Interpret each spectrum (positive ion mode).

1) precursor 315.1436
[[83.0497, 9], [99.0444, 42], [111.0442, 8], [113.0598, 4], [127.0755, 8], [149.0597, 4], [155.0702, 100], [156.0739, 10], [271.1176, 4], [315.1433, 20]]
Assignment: Candidate ion formulas, none certain: C15H23O7+, score 0.87. The first would be C15H22O7 as [M+H]+. If C15H23O7+: peaks explained: 127.0755 C7H11O2+, 113.0598 C6H9O2+, 111.0442 C6H7O2+, 99.0444 C5H7O2+, 83.0497 C5H7O+. RT = 291 s

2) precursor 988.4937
[[111.0443, 14] (C6H7O2+), [155.0702, 100], [156.0734, 9], [173.0808, 31] (C8H13O4+), [217.1069, 36] (C10H17O5+), [261.1331, 14] (C12H21O6+), [389.1803, 7] (C18H29O9+), [433.2065, 25] (C20H33O10+), [649.3057, 14] (C30H49O15+), [865.4074, 7]]
Assignment: C44H78NO23+; most likely C44H74O23 as [M+NH4]+. No structure assigned. Estimated probability 0.78. RT = 288 s

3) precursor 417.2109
[[83.0497, 13] (C5H7O+), [101.0601, 14] (C5H9O2+), [111.0443, 44] (C6H7O2+), [129.0547, 26] (C6H9O3+), [155.0702, 100], [156.0736, 9], [173.0808, 84] (C8H13O4+), [217.1069, 52] (C10H17O5+), [345.1541, 17] (C16H25O8+), [417.2114, 35] (C20H33O9+ precursor)]
Assignment: C20H33O9+; most likely C20H32O9 as [M+H]+. No structure assigned. Estimated probability 0.73. RT = 286 s.
Ranked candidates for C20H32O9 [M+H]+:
- O=C1CCCCC(=O)OCCOCCOC(=O)CCCCC(=O)OCCCCO1 (in silico) 0.12
- CC1CCOC(=O)CCCCC(=O)OCCOCCOC(=O)CCCCC(=O)O1 (in silico) 0.03
- other 0.85

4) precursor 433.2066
[[83.0497, 7] (C5H7O+), [111.0443, 16] (C6H7O2+), [127.0755, 5] (C7H11O2+), [129.0547, 3], [155.0702, 100], [156.0735, 10], [173.0808, 22] (C8H13O4+), [217.1069, 15] (C10H17O5+), [389.1801, 8] (C18H29O9+), [433.2065, 29] (C20H33O10+ precursor)]
Assignment: Tentatively 1,4,7,14,17,20-hexaoxacyclohexacosane-8,13,21,26-tetrone, O=C1CCCCC(=O)OCCOCCOC(=O)CCCCC(=O)OCCOCCO1 (C20H32O10, [M+H]+). Likely class: Carboxylic acids and derivatives. Estimated probability 0.67. RT = 293 s.
Ranked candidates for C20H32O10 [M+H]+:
- 1,4,7,14,17,20-hexaoxacyclohexacosane-8,13,21,26-tetrone, O=C1CCCCC(=O)OCCOCCOC(=O)CCCCC(=O)OCCOCCO1 0.67
- other 0.33

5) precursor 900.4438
[[111.0443, 17] (C6H7O2+), [155.0702, 100], [156.0735, 9], [173.0808, 45] (C8H13O4+), [217.1069, 44] (C10H17O5+), [261.1330, 9] (C12H21O6+), [389.1803, 13] (C18H29O9+), [433.2064, 30] (C20H33O10+), [434.2098, 8], [649.3058, 12] (C30H49O15+)]
Assignment: C40H70NO21+; most likely C40H66O21 as [M+NH4]+. No structure assigned. Estimated probability 0.85. RT = 286 s

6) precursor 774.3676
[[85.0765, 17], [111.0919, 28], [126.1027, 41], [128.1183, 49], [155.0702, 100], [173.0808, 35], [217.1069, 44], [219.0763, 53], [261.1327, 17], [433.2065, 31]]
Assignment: By mass alone: 128.1183 C6H14N3+, 126.1027 C6H12N3+, 111.0919 C6H11N2+, 85.0765 C4H9N2+. RT = 292 s

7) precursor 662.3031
[[103.0757, 39] (C5H11O2+), [149.0710, 73] (C8H9N2O+), [155.0702, 99], [173.0809, 52] (C8H13O4+), [193.0970, 55] (C10H13N2O2+), [217.1069, 100] (C10H17O5+), [219.0763, 86] (C11H11N2O3+), [259.1075, 46] (C14H15N2O3+), [365.1704, 68], [645.2756, 50] (C31H41N4O11+)]
Assignment: Best ion formula, uncertain: C31H44N5O11+. Estimated probability 0.63. RT = 286 s

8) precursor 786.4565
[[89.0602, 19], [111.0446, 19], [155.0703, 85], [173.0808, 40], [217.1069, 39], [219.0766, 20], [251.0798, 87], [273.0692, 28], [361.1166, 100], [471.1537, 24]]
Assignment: By mass alone: 111.0446 C6H7O2+, 89.0602 C4H9O2+. RT = 290 s

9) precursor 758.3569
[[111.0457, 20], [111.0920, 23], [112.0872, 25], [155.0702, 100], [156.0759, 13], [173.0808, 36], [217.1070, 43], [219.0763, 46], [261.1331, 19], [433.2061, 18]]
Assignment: By mass alone: 111.0920 C6H11N2+. RT = 292 s

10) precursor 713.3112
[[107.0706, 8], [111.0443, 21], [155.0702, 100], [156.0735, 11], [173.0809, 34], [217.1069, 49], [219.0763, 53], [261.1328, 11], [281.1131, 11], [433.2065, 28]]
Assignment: By mass alone: 107.0706 C4H11O3+. RT = 294 s

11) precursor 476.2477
[[83.0505, 6], [89.0612, 5], [111.0456, 12], [155.0703, 100], [173.0809, 29] (C8H13O4+), [217.1105, 21] (C13H15NO2+•), [261.1378, 6], [345.1616, 5], [389.1786, 12], [433.2064, 20] (C20H33O10+)]
Assignment: Best ion formula, uncertain: C22H38NO10+. Another ion of the same compound would help confirm this. Estimated probability 0.73. RT = 293 s

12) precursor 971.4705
[[83.0505, 6], [111.0445, 14] (C6H7O2+), [129.0563, 6], [155.0702, 100], [156.0738, 10], [173.0808, 29] (C8H13O4+), [217.1069, 37] (C10H17O5+), [261.1332, 16] (C12H21O6+), [433.2060, 24] (C20H33O10+), [649.3064, 12] (C30H49O15+)]
Assignment: Best ion formula, uncertain: C44H75O23+. Another ion of the same compound would help confirm this. Estimated probability 0.87. RT = 289 s

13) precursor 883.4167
[[111.0443, 16] (C6H7O2+), [155.0702, 100], [156.0735, 9], [173.0808, 41] (C8H13O4+), [217.1069, 42] (C10H17O5+), [261.1330, 8] (C12H21O6+), [389.1802, 11] (C18H29O9+), [433.2065, 23] (C20H33O10+), [434.2099, 6], [649.3059, 9] (C30H49O15+)]
Assignment: Best ion formula, uncertain: C40H67O21+. Estimated probability 0.54. RT = 285 s

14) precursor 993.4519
[[89.0610, 1] (C4H9O2+), [111.0456, 2], [133.0866, 1] (C6H13O3+), [155.0702, 8], [173.0835, 2], [217.1072, 3] (C10H17O5+), [219.0764, 5], [261.1375, 2], [543.2527, 1], [993.4501, 100] (C44H74NaO23+ precursor)]
Assignment: C44H74NaO23+; most likely C44H74O23 as [M+Na]+. No structure assigned. Another ion of the same compound would help confirm this. Estimated probability 0.73. RT = 287 s

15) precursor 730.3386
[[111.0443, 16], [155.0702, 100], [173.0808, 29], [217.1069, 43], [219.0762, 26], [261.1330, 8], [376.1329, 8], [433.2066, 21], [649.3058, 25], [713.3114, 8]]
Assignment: Candidate ion formulas, none certain: C33H52N3O15+, score 0.22. RT = 293 s

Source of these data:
Organism or sample type: Homo sapiens
Mass spectrometer: Q Exactive
Study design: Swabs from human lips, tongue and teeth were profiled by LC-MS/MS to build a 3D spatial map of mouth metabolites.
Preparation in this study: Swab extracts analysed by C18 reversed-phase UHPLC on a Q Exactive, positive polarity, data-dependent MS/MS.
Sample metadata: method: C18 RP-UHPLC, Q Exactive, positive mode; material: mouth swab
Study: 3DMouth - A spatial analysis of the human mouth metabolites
Keywords: Human, Swab, Mouth, Teeth
Accession: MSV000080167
